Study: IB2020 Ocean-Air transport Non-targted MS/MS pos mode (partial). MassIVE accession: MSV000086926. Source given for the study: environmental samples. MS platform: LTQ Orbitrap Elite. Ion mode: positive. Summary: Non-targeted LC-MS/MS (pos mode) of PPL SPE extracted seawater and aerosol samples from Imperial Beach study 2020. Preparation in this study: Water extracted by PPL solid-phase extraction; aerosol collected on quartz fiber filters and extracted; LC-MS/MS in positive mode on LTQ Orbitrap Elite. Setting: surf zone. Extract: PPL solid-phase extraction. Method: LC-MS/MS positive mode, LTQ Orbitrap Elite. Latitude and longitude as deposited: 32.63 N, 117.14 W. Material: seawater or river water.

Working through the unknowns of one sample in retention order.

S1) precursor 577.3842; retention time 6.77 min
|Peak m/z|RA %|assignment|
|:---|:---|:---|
|577.3825|100|C32H53N2O7+ precursor|
|559.3719|21|C32H51N2O6+|
|560.3752|7||
|437.2991|5|C24H41N2O5+|
|170.1533|4|C10H20NO+|
|541.3613|2|C32H49N2O5+|
|461.3349|1|C27H45N2O4+|
|438.3011|1||
Result: Ion formula probably C32H53N2O7+. Estimated probability 0.66.

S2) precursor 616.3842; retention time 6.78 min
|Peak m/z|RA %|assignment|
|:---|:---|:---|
|598.3715|100|C35H52NO7+|
|616.3870|23|C35H54NO8+ precursor|
|172.0597|16|C7H10NO4+|
|190.0692|8|C7H12NO5+|
|580.3598|7|C35H50NO6+|
|184.0720|4||
Result: Ion formula probably C35H54NO8+. Estimated probability 0.85.

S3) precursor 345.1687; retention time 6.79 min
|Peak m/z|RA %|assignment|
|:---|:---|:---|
|345.1663|100|C20H25O5+ precursor|
|327.1562|9||
|299.1622|6|C19H23O3+|
|285.1467|4|C18H21O3+|
|287.1245|4||
|327.1935|4||
|281.1518|3|C19H21O2+|
|299.1978|3||
|309.1459|2||
|271.1695|2||
Result: The ion is C20H25O5+. Estimated probability 0.99.

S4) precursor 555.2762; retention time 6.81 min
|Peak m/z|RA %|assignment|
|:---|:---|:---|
|126.0214|100|C2H8NO3S+|
|402.2656|49|C21H40NO4S+|
|277.2515|37|C19H33O+|
|278.1412|23|C12H24NO4S+|
|259.2412|18|C19H31+|
|290.1409|17|C13H24NO4S+|
|320.1875|11|C15H30NO4S+|
|384.2554|11|C21H38NO3S+|
|264.1257|10|C11H22NO4S+|
|412.2509|9|C22H38NO4S+|
Result: C24H47N2O8S2+; most likely C24H46N2O8S2 as [M+H]+. No structure assigned. Estimated probability 0.75.

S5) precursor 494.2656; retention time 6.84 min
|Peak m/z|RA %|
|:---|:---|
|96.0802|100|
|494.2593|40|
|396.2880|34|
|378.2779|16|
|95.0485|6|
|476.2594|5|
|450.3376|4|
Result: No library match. Formula: undetermined. Losses from the precursor: H3PO4 to 396.2880. Low-mass fragments fit 96.0802 C6H10N+, 95.0485 C6H7O+.

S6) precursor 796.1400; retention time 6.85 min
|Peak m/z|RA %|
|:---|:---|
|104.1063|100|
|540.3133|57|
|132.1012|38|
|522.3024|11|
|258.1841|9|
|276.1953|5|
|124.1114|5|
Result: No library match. Formula: undetermined. Low-mass fragments fit 132.1012 C6H14NO2+, 104.1063 C5H14NO+. Commonly read as 104.1063 (choline), though other structures fit.

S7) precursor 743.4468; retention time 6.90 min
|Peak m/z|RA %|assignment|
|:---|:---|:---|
|743.4451|100|C44H64NaO8+ precursor|
|725.4343|33|C44H62NaO7+|
|707.4199|13||
|405.2707|5||
|387.2577|4||
|613.3765|4||
|184.0719|3|C9H12O4+•|
|539.3284|3||
|726.4263|3||
|127.0744|3|C7H11O2+|
Result: Ion formula probably C44H64NaO8+. A better scan would help confirm this. Estimated probability 0.69.

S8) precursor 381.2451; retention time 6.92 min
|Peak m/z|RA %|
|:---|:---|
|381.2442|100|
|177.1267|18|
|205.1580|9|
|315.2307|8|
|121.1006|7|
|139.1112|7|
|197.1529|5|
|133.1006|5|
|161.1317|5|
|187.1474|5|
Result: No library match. Candidate ion formulas, none certain: C22H37O3S+ (score 0.70, explains 100%). If C22H37O3S+: assigned ions: 315.2307 C21H31O2+, 205.1580 C14H21O+, 197.1529 C12H21O2+, 187.1474 C14H19+, 177.1267 C12H17O+, 161.1317 C12H17+, 139.1112 C9H15O+, 133.1006 C10H13+, 121.1006 C9H13+.

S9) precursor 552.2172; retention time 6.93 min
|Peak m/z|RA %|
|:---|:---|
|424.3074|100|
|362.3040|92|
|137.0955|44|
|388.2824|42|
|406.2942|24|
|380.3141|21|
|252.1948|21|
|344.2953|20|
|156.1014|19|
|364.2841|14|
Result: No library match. Formula: undetermined. Low-mass fragments fit 156.1014 C8H14NO2+, 137.0955 C9H13O+.

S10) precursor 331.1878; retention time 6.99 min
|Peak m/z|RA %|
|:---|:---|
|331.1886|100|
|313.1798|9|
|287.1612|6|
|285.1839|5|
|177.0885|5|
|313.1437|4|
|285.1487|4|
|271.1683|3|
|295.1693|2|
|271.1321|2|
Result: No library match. Formula: undetermined.

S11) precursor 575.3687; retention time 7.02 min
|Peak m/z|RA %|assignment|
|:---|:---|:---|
|575.3672|100|C32H51N2O7+ precursor|
|557.3563|44|C32H49N2O6+|
|558.3602|13||
|539.3459|9|C32H47N2O5+|
|540.3513|3||
Result: Ion formula probably C32H51N2O7+. Estimated probability 0.63.

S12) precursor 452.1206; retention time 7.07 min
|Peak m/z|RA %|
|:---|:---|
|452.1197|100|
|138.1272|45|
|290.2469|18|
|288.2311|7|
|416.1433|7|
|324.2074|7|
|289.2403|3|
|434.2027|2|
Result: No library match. Formula: undetermined. Losses from the precursor: HCl to 416.1433. Low-mass fragments fit 138.1272 C9H16N+.

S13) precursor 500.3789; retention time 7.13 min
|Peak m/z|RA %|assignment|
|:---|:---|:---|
|117.0904|100|C6H13O2+|
|59.0494|58|C3H7O+|
|175.1320|32|C9H19O3+|
|233.1736|9|C12H25O4+|
|115.0747|9|C6H11O2+|
|59.0464|8||
|99.0805|4|C6H11O+|
|57.0338|4|C3H5O+|
Result: Likely PPG (8), CC(O)COC(C)COC(C)COC(C)COC(C)COC(C)COC(C)COC(C)CO (C24H50O9, [M+NH4]+). Estimated probability 0.85.
Possible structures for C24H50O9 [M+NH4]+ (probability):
  PPG (8), CC(O)COC(C)COC(C)COC(C)COC(C)COC(C)COC(C)COC(C)CO: 0.85
  other: 0.15

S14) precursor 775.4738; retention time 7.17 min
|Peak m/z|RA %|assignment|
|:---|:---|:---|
|757.4593|100|C42H65N2O10+|
|697.4391|65|C40H61N2O8+|
|775.4706|59|C42H67N2O11+ precursor|
|679.4310|16||
|739.4516|11|C42H63N2O9+|
|184.0718|8||
|758.4448|4|C42H64NO11+|
|661.4069|4|C41H57O7+|
|220.0802|4|C8H14NO6+|
Result: Ion formula probably C42H67N2O11+. This ion alone may not settle the call. Estimated probability 0.52.

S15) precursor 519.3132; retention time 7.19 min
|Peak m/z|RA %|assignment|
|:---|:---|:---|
|519.3118|100|C24H48NaO10+ precursor|
|447.2910|25|C21H44NaO8+|
|448.2941|5||
Result: C24H48NaO10+; most likely C24H48O10 as [M+Na]+. No structure assigned. Estimated probability 0.85.
Possible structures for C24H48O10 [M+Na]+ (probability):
  CC(O)COC(C)COC(C)COC(C)COC(C)COC(C)COC(C)COCCC(=O)O: 0.22
  CC(O)COC(C)COC(C)COC(C)COC(C)COC(C)COC(C)COC(C)C(=O)O (in silico): 0.04
  CCCCCCCOCCOCCOCCOCCOCCOCCOCCOCCC(=O)O: 0.03
  CC(CO)OCC(C)OCC(C)OCC(C)OCC(C)OCC(C)OCC(C)OCCC(=O)O (in silico): 0.03
  other: 0.68

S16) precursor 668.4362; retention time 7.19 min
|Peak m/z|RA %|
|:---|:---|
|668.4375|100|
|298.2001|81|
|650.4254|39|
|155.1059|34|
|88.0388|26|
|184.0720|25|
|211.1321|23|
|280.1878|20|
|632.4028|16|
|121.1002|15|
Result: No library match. Formula: undetermined. Low-mass fragments fit 155.1059 C9H15O2+, 121.1002 C9H13+, 88.0388 C3H6NO2+.

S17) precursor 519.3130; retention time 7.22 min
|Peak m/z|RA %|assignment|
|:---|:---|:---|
|519.3137|100|C24H48NaO10+ precursor|
|447.2912|26|C21H44NaO8+|
|448.2943|4||
|501.3753|3||
|445.3482|2||
|444.3454|2||
|500.3725|2||
Result: Tentatively CCCCCCCOCCOCCOCCOCCOCCOCCOCCOCCC(=O)O (C24H48O10, [M+Na]+). Estimated probability 0.67.
Possible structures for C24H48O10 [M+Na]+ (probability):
  CCCCCCCOCCOCCOCCOCCOCCOCCOCCOCCC(=O)O: 0.67
  CC(O)COC(C)COC(C)COC(C)COC(C)COC(C)COC(C)COCCC(=O)O: 0.05
  other: 0.28

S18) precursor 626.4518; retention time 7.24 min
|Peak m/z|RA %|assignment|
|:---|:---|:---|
|626.4496|100|C37H60N3O5+ precursor|
|608.4388|28|C37H58N3O4+|
|609.4406|7||
|150.1270|3|C10H16N+|
|257.1892|2|C18H25O+|
|290.2095|1|C18H28NO2+|
|590.4254|1||
|318.2070|1||
Result: Ion formula probably C37H60N3O5+. Estimated probability 0.69.

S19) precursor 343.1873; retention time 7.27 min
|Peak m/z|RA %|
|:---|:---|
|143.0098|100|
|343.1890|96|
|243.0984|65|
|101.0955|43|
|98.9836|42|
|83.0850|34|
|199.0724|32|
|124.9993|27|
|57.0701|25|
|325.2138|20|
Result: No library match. Candidate ion formulas, none certain: C14H32O7P+ (score 0.76, explains 67%); C19H28NaO4+ (score 0.15, explains 67%). If right, neutral C14H31O7P, [M+H]+. If C14H32O7P+: fragments: 243.0984 C8H20O6P+, 199.0724 C6H16O5P+, 143.0098 C2H8O5P+, 124.9993 C2H6O4P+, 101.0955 C6H13O+, 98.9836 H4O4P+, 83.0850 C6H11+, 57.0701 C4H9+.

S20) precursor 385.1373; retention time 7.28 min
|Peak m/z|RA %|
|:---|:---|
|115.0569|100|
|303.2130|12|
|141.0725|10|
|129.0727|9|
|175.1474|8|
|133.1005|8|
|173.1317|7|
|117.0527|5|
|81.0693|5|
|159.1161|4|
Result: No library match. Formula: undetermined. Low-mass fragments fit 173.1317 C13H17+, 133.1005 C10H13+.

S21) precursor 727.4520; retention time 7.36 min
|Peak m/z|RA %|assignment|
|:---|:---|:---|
|727.4492|100|C41H63N2O9+ precursor|
|709.4382|20|C41H61N2O8+|
|710.4417|8||
|82.0644|4|C5H8N+|
|691.4274|3|C41H59N2O7+|
|692.4256|2||
|184.0725|2|C9H12O4+•|
|206.1533|2|C13H20NO+|
|683.3900|1||
|207.1562|1||
Result: C41H63N2O9+; most likely C41H62N2O9 as [M+H]+. No structure assigned. Estimated probability 0.70.

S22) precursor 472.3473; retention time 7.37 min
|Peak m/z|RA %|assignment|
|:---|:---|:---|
|89.0592|100|C4H9O2+|
|133.0854|83|C6H13O3+|
|85.1007|41|C6H13+|
|177.1114|21|C8H17O4+|
|173.1528|18|C10H21O2+|
|107.0699|11|C4H11O3+|
|129.1264|11|C8H17O+|
|87.0435|8|C4H7O2+|
|117.0906|8|C6H13O2+|
|217.1789|7|C12H25O3+|
Result: Tentatively CCCCCCOCCOCCOCCOCCOCCOCCOCCOCCO (C22H46O9, [M+NH4]+). Estimated probability 0.59.
Possible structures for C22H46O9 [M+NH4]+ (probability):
  CCCCCCOCCOCCOCCOCCOCCOCCOCCOCCO: 0.59
  CCC(C)CCOCCOCCOCCOCCOCCOCCOCCOCCO: 0.08
  other: 0.33

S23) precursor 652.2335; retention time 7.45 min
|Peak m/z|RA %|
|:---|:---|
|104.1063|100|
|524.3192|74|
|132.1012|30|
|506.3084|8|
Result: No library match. Formula: undetermined. Low-mass fragments fit 132.1012 C6H14NO2+, 104.1063 C5H14NO+. Commonly read as 104.1063 (choline), though other structures fit.

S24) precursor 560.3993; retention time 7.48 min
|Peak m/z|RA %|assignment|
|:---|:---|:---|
|89.0591|100|C4H9O2+|
|133.0852|67|C6H13O3+|
|85.1006|38|C6H13+|
|177.1113|18|C8H17O4+|
|173.1526|9|C10H21O2+|
|117.0904|9|C6H13O2+|
|129.1266|8|C8H17O+|
|107.0696|8|C4H11O3+|
|157.1327|7||
|87.0435|7|C4H7O2+|
Result: Tentatively CCCCCCOCCOCCOCCOCCOCCOCCOCCOCCOCCOCCO (C26H54O11, [M+NH4]+). Likely class: Organooxygen compounds. Estimated probability 0.52.
Possible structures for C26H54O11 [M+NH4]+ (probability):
  CCCCCCOCCOCCOCCOCCOCCOCCOCCOCCOCCOCCO: 0.52
  CCC(C)CCOCCOCCOCCOCCOCCOCCOCCOCCOCCOCCO (in silico): 0.03
  other: 0.45

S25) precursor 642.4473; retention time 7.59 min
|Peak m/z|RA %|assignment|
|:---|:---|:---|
|624.4342|100|C37H58N3O5+|
|642.4451|81|C37H60N3O6+ precursor|
|166.1219|68|C10H16NO+|
|164.1427|37|C11H18N+|
|606.4238|37|C37H56N3O4+|
|625.4379|35||
|272.1998|32|C18H26NO+|
|290.2101|30|C18H28NO2+|
|168.1375|16|C10H18NO+|
|318.2051|15|C19H28NO3+|
Result: C37H60N3O6+; most likely C37H59N3O6 as [M+H]+. No structure assigned. Estimated probability 0.70.

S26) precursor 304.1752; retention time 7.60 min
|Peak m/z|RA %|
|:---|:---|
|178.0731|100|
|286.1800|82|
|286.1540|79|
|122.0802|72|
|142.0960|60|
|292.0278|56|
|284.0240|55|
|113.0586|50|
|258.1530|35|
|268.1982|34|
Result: The ion is C14H26NO6+. A better scan would help confirm this.

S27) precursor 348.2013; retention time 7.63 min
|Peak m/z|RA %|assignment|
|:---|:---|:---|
|113.0591|100|C6H9O2+|
|330.2072|10||
|312.1272|9||
|256.2641|6||
|294.2408|5||
Result: Ion formula probably C16H30NO7+. A better scan would help confirm this. Estimated probability 0.80.

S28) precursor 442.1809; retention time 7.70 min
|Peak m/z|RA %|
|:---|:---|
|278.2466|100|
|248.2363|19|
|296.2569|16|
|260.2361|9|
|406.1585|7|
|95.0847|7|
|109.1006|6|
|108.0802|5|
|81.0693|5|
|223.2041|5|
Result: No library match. Candidate ion formulas, none certain: C21H33NO5PS+ (score 0.14, explains 89%). Low-mass fragments fit 109.1006 C8H13+, 108.0802 C7H10N+, 95.0847 C7H11+, 81.0693 C6H9+.

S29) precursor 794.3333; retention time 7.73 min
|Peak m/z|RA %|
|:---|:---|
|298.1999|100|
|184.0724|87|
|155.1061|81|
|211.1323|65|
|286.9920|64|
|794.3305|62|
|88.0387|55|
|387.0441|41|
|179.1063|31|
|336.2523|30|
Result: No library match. Formula: undetermined. Low-mass fragments fit 155.1061 C9H15O2+, 88.0387 C3H6NO2+.

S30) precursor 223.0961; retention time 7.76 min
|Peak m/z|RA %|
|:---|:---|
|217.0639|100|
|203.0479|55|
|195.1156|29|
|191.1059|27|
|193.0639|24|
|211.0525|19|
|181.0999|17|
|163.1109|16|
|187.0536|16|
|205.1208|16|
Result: The ion is C12H15O4+. A better scan would help confirm this.
